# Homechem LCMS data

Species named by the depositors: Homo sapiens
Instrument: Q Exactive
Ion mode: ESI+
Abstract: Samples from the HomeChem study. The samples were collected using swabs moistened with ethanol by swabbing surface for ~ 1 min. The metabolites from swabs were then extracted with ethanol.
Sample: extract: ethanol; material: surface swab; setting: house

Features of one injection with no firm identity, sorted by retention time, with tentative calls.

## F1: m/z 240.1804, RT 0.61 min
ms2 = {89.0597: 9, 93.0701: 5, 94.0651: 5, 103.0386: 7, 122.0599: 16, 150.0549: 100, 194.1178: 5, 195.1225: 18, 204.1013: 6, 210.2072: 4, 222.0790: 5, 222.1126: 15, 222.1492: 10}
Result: Ion formula C10H26NO5+; adduct and structure open. A better scan would help confirm this.

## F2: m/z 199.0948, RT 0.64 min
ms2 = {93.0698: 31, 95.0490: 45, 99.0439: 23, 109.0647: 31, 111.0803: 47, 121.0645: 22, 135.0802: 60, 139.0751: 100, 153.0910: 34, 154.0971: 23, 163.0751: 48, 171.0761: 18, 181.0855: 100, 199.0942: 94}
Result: Small ions: 171.0761 C7H11N2O3+, 154.0971 C7H12N3O+, 111.0803 C7H11O+, 109.0647 C7H9O+, 99.0439 C5H7O2+, 95.0490 C6H7O+, 93.0698 C7H9+.

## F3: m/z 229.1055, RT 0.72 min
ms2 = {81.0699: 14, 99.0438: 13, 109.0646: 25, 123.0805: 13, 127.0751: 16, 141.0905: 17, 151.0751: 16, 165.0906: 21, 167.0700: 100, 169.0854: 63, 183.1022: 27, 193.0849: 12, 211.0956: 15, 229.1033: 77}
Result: Precursor loses H2O to 211.0956, 2 H2O to 193.0849, C2H4O2 to 169.0854, CH2O2 + H2O to 165.0906. Small ions: 109.0646 C7H9O+, 81.0699 C6H9+. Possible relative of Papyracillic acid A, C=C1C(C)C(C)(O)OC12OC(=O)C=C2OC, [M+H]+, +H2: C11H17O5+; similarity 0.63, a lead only.

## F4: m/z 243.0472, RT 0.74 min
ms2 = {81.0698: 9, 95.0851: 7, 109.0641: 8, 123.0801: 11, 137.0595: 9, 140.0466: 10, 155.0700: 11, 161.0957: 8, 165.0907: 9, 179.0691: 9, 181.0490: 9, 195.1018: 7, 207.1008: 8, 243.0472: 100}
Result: Tentative composition C8H12NaO7+. Another ion of the same compound would help confirm this.

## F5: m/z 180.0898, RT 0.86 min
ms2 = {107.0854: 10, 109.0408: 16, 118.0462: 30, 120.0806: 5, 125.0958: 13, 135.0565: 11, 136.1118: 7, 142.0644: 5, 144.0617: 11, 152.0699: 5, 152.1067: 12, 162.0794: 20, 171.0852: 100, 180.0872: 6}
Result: Precursor loses H2O to 162.0794. Small ions: 107.0854 C8H11+.

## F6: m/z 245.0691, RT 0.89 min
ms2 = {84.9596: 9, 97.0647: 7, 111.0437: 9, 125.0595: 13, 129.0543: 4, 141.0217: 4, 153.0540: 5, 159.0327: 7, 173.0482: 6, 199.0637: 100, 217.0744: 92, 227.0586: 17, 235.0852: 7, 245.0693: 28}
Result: Reads as metal adduct ion.

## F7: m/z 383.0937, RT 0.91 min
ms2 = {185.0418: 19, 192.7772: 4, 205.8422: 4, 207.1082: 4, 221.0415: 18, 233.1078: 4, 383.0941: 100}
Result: Likely COc1cc(C(=O)OC2OC(CO)C(O)C(O)C2O)cc(O)c1OC or a close isomer (C15H20O10, [M+Na]+).
Ranked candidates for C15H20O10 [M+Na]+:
Glucosyringic acid, COc1cc(C(=O)O)cc(OC)c1OC1OC(CO)C(O)C(O)C1O, p=9%
Benzoic acid + 1O, 2MeO, O-Hex, COc1cc(C(=O)OC2OC(CO)C(O)C(O)C2O)cc(OC)c1O, p=8%
COc1cc(C(=O)OC2OC(CO)C(O)C(O)C2O)cc(O)c1OC, p=4%
something else, p=79%
Peak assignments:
383.0941 C15H20NaO10+ (precursor)
221.0415 C9H10NaO5+
185.0418 C6H10NaO5+

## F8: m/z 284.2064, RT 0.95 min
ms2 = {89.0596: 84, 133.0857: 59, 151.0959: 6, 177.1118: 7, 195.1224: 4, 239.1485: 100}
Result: [M+NH4]+ of C12H26O6; best candidate, uncertain: 3,6,9,12,15-Pentaoxaheptadecan-1-ol, CCOCCOCCOCCOCCOCCO. Class: Organooxygen compounds.
Ranked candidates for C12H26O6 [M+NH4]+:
3,6,9,12,15-Pentaoxaheptadecan-1-ol, CCOCCOCCOCCOCCOCCO, p=55%
something else, p=45%
Peak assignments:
239.1485 C10H23O6+
195.1224 C8H19O5+
151.0959 C6H15O4+
133.0857 C6H13O3+
89.0596 C4H9O2+

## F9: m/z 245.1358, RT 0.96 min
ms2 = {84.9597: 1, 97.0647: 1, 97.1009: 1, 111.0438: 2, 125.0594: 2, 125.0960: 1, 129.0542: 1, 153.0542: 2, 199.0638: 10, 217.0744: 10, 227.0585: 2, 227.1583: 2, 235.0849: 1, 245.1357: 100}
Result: Ion formula C10H22NaO5+; adduct and structure open. Another ion of the same compound would help confirm this.

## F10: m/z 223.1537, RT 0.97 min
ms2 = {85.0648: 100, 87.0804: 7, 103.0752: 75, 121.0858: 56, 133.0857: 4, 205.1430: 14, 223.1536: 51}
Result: [M+H]+ of C10H22O5; best candidate, uncertain: CC(CO)(CO)COCC(C)(CO)CO.
Ranked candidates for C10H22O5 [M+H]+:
CC(CO)(CO)COCC(C)(CO)CO, p=53%
CCC(O)(CO)COCC(O)(CC)CO, p=5%
something else, p=42%
Peak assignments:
223.1536 C10H23O5+ (precursor)
205.1430 C10H21O4+
133.0857 C6H13O3+
103.0752 C5H11O2+
87.0804 C5H11O+
85.0648 C5H9O+

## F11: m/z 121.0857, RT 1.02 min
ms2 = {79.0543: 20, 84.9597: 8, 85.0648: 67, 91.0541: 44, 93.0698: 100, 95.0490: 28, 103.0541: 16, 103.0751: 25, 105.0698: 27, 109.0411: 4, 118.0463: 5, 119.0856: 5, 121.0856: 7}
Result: Ion formula C5H13O3+; adduct and structure open. Possibly formed in the source.

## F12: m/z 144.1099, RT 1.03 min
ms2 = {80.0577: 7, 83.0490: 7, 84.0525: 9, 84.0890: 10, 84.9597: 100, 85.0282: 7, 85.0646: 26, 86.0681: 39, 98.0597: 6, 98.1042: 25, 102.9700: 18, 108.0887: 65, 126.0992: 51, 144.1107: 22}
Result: Ion formula C8H15O2+; adduct and structure open. What was isolated is the M+1 isotope of that ion.

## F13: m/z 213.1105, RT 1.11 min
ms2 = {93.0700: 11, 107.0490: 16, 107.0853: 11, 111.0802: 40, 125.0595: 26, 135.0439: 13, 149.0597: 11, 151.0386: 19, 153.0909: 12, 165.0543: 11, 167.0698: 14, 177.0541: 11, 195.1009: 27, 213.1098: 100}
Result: Tentative composition C9H18NaO4+. A better scan would help confirm this.
Peak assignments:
213.1098 C9H18NaO4+ (precursor)
153.0909 C9H13O2+
125.0595 C7H9O2+
111.0802 C7H11O+
107.0853 C8H11+
107.0490 C7H7O+
93.0700 C7H9+

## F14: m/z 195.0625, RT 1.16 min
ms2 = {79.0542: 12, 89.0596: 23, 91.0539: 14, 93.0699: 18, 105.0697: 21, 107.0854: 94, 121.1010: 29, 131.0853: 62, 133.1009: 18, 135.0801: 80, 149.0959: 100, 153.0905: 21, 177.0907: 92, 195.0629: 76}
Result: Tentative composition C8H12NaO4+.

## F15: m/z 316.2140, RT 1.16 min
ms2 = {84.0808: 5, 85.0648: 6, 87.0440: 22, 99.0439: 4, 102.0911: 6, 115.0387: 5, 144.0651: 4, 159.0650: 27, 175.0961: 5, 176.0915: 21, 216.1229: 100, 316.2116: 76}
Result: Small ions: 115.0387 C5H7O3+, 102.0911 C5H12NO+, 87.0440 C4H7O2+, 85.0648 C5H9O+.
